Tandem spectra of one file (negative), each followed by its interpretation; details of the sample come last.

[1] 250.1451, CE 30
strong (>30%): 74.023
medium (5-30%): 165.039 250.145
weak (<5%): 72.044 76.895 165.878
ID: Low-mass fragments fit 74.023 C2H4NO2-. Formula candidates: C14H20NO3- (score 0.73, explains 59%). Top candidate: [M-H]- of C14H21NO3. tR 10.2 min.

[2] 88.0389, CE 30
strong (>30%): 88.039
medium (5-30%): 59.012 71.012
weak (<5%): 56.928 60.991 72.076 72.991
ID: Precursor loses NH3 to 71.012. Formula candidates: C3H6NO2- (score 0.82, explains 61%). Top candidate: [M-H]- of C3H7NO2. If C3H6NO2-: fragment formulas: 71.012 C3H3O2-, 59.012 C2H3O2-. tR 10.2 min.

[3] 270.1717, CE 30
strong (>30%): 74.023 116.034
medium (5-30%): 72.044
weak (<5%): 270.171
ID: Formula candidates: C14H24NO4- (score 0.88, explains 90%). Top candidate: [M-H]- of C14H25NO4. If C14H24NO4-: peaks explained: 116.034 C4H6NO3-, 74.023 C2H4NO2-, 72.044 C3H6NO-. tR 10.4 min.

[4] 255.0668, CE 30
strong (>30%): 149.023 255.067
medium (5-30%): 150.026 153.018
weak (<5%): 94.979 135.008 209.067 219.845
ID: Unknown. The spectrum may be mixed. tR 10.5 min.

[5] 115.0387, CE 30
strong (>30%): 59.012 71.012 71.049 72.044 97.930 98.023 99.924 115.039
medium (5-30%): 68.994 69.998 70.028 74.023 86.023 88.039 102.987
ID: Precursor loses CO2 to 71.049. Low-mass fragments fit 86.023 C3H4NO2-, 74.023 C2H4NO2-, 71.012 C3H3O2-, 70.028 C3H4NO-, 59.012 C2H3O2-. The spectrum may be mixed. tR 10.7 min.

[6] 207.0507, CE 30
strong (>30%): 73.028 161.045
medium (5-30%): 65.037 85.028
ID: Tentative composition C7H11O7-. Estimated probability 0.52. tR 10.8 min.
Peak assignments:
- 73.028 C3H5O2-
- 85.028 C4H5O2-
- 161.045 C6H9O5- (loss of CH2O2)

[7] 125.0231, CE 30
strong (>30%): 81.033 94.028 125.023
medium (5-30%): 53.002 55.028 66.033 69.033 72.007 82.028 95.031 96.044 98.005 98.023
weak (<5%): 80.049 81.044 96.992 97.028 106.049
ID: Likely formula C6H6O3 ([M-H]-, ion C6H5O3-). The spectrum may be mixed. tR 10.9 min.

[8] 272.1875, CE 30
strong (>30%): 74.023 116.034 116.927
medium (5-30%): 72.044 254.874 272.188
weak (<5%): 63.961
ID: Low-mass fragments fit 116.034 C4H6NO3-, 74.023 C2H4NO2-, 72.044 C3H6NO-. tR 11.0 min.

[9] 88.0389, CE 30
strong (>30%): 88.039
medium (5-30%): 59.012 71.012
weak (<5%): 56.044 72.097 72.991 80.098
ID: Precursor loses NH3 to 71.012. Formula candidates: C3H6NO2- (score 0.75, explains 62%). Top candidate: [M-H]- of C3H7NO2. If C3H6NO2-: assigned ions: 71.012 C3H3O2-, 59.012 C2H3O2-. tR 11.0 min.

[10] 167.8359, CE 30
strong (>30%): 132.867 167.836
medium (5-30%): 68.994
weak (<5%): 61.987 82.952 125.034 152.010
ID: Likely inorganic or metal-containing ion. Estimated probability 0.80. tR 11.0 min.

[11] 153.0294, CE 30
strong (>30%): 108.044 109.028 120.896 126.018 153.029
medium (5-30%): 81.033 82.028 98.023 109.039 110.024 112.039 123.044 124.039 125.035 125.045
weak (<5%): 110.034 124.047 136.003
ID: Precursor loses HCN to 126.018. The spectrum may be mixed. tR 11.1 min.

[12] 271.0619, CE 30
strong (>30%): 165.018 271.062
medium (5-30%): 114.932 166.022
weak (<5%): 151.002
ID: Formula candidates: C15H11O5- (score 0.34, explains 57%). tR 11.2 min.

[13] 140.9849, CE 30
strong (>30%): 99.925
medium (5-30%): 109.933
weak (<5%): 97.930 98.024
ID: Likely inorganic or metal-containing ion. Estimated probability 0.80. The spectrum may be mixed. tR 11.2 min.

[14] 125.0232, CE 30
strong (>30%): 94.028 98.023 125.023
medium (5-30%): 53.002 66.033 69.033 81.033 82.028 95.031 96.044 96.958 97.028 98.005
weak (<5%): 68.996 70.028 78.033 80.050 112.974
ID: Likely formula C6H6O3 ([M-H]-, ion C6H5O3-). The spectrum may be mixed. tR 11.3 min.

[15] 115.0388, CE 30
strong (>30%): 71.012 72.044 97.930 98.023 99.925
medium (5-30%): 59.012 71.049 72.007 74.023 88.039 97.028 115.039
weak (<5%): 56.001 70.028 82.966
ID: Low-mass fragments fit 74.023 C2H4NO2-, 72.007 C2H2NO2-, 71.012 C3H3O2-, 59.012 C2H3O2-. The spectrum may be mixed. tR 11.4 min.

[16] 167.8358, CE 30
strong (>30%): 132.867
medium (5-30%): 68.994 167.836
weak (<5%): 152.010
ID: Likely inorganic or metal-containing ion. Estimated probability 0.80. tR 11.5 min.

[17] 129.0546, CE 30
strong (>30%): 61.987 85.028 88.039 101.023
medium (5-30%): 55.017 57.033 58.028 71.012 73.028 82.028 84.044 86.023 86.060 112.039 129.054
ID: Precursor loses C2H4 to 101.023. Low-mass fragments fit 88.039 C3H6NO2-, 86.023 C3H4NO2-, 73.028 C3H5O2-, 71.012 C3H3O2-, 58.028 C2H4NO-, 57.033 C3H5O-, 55.017 C3H3O-. The spectrum may be mixed. tR 11.6 min.

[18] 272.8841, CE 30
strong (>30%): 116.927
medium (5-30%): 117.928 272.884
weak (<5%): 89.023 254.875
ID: Likely inorganic or metal-containing ion. Estimated probability 0.80. tR 11.6 min.

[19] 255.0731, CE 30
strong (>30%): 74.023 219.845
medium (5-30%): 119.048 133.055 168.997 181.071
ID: Precursor loses C2H2O3 to 181.071. Low-mass fragments fit 74.023 C2H4NO2-. tR 11.7 min.

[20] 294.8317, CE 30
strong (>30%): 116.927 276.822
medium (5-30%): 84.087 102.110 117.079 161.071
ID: Likely inorganic or metal-containing ion. Estimated probability 0.65. tR 11.7 min.

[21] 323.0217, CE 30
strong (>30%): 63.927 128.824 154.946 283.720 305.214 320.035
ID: Likely inorganic or metal-containing ion. Estimated probability 0.65. tR 11.7 min.

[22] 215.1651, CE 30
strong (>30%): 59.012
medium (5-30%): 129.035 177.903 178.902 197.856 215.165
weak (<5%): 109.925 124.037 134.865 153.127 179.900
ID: Low-mass fragments fit 59.012 C2H3O2-. Formula candidates: C12H23O3- (score 0.27, explains 35%). The spectrum may be mixed. tR 11.7 min.

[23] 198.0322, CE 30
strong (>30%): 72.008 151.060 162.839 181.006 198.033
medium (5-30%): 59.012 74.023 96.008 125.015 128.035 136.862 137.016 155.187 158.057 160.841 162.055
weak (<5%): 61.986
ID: Likely formula C9H10ClNO2 ([M-H]-, ion C9H9ClNO2-). Likely class: Carboxylic acids and derivatives. Estimated probability 0.91. tR 11.8 min.
Peak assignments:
- 59.012 C2H3O2-
- 72.008 C2H2NO2-
- 74.023 C2H4NO2-
- 96.008 C4H2NO2-
- 125.015 C7H6Cl- (loss of C2H3NO2)
- 137.016 C8H6Cl- (loss of CH3NO2)
- 162.055 C9H8NO2- (loss of HCl)
- 181.006 C9H6ClO2- (loss of NH3)
- 198.033 C9H9ClNO2- precursor
Candidates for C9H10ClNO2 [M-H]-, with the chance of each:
- 2-Chloro-phenylalanine, NC(Cc1ccccc1Cl)C(=O)O 29%
- Fenclonine, NC(Cc1ccc(Cl)cc1)C(=O)O 28%
- 3-chloro-phenylalanine, NC(Cc1cccc(Cl)c1)C(=O)O 5%
- something else 38%

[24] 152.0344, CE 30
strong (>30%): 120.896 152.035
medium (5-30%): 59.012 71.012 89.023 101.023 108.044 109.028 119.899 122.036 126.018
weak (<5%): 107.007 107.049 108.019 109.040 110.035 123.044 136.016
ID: Tentative composition C7H6NO3-. tR 11.8 min.

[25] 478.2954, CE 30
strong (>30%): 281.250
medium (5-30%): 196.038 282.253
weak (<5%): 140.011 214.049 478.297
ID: Ion formula C23H45NO7P-; adduct and structure open. tR 11.9 min.

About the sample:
Organism or sample type: Mus musculus
Mass spectrometer: Thermo Q Exactive Orbitrap
Treatment: sham surgery
Method: negative mode
Material: kidney
Strain: C57BL/6
Time: day 21 after surgery
Title: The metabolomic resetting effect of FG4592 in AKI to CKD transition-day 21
